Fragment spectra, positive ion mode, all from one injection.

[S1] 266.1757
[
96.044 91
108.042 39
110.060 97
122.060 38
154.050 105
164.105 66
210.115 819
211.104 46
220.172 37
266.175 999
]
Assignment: Ion C15H24NO3+, likely [M+H]+ of C15H23NO3; structure open. Eluted at 207 s.

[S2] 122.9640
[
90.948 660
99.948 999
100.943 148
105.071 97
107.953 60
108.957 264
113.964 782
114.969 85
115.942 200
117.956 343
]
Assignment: Likely inorganic or metal-containing ion. (p = 0.80). Eluted at 615 s.

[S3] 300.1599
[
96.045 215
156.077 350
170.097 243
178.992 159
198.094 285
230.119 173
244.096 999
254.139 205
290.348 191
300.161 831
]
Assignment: Best ion formula, uncertain: C18H22NO3+. Eluted at 205 s.

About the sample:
Organism listed for the study: Escherichia coli
Instrument: maXis 4G
Sample: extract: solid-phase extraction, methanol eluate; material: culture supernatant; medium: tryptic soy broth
Data set: AMG Bloom Attack
Keywords: bacteria, cultures, bloom
